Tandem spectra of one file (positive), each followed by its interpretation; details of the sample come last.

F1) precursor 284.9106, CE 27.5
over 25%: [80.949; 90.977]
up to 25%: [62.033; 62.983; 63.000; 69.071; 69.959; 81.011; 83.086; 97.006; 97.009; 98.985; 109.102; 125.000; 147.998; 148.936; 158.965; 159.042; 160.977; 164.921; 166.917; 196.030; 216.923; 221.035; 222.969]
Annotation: Likely inorganic or metal-containing ion. The spectrum may be mixed. Observed at 9.8 min.

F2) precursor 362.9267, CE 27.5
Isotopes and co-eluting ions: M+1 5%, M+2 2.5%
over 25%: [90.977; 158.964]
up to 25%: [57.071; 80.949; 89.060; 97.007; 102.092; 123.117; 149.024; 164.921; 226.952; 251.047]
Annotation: Probably not a sample metabolite as such: salt cluster ion, C5H5O10Na6+. Observed at 9.9 min.

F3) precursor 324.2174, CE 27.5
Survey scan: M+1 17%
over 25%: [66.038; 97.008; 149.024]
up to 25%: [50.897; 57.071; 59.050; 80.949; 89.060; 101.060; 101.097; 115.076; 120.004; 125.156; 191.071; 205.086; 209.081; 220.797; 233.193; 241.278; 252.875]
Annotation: Tentative composition C18H30NO4+. Likely class: Benzene and substituted derivatives. Observed at 9.9 min.
Fragment ions: 209.081 = C11H13O4+ | 149.024 = C8H5O3+ | 115.076 = C6H11O2+ | 101.097 = C6H13O+ | 101.060 = C5H9O2+ | 59.050 = C3H7O+ | 57.071 = C4H9+

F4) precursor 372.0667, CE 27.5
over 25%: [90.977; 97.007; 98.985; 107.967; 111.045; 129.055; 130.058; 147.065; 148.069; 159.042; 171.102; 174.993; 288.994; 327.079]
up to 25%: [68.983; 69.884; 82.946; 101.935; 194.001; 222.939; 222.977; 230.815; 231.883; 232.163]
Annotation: Small ions: 129.055 C6H9O3+, 111.045 C6H7O2+. No formula scored well. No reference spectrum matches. The spectrum may be mixed. Observed at 9.8 min.

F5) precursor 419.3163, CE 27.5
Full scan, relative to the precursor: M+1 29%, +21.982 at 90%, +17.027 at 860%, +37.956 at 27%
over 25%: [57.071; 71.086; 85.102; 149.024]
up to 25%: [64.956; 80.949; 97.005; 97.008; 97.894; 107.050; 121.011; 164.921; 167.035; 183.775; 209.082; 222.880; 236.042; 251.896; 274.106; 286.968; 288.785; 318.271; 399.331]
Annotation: Formula candidates: C26H43O4+ (44% of fragment height). The first would be C26H42O4 as [M+H]+. If C26H43O4+: fragments: 209.082 C11H13O4+, 167.035 C8H7O4+, 149.024 C8H5O3+, 107.050 C7H7O+, 85.102 C6H13+, 71.086 C5H11+, 57.071 C4H9+. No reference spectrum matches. Observed at 9.8 min.

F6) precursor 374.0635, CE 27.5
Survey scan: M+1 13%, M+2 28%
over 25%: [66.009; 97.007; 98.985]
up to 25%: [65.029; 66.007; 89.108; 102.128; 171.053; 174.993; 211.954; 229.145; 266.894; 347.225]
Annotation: Likely inorganic or metal-containing ion. This scan alone may not settle the call. Observed at 9.8 min.

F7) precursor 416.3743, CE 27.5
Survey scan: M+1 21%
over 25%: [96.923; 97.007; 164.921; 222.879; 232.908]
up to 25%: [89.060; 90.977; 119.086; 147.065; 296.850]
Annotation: Tentative composition C24H50NO4+. This scan alone may not settle the call. Much of the strong signal is not assigned to this ion. Observed at 9.8 min.

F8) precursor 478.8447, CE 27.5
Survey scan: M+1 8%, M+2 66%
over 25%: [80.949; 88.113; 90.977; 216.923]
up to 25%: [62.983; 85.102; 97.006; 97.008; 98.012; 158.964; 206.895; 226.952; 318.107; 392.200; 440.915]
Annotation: Likely inorganic or metal-containing ion. Observed at 9.8 min.

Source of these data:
Species: Homo sapiens
MS platform: Thermo Q Exactive Orbitrap
Study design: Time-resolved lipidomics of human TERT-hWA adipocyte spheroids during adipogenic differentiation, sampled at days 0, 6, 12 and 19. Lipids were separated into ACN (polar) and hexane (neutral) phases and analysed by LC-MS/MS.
Material: Adipocyte spheroids
Method: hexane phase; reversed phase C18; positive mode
Extract: hexane phase
Time: day 6
Strain: TERT-hWA
Treatment: adipogenic differentiation cocktail
Dataset: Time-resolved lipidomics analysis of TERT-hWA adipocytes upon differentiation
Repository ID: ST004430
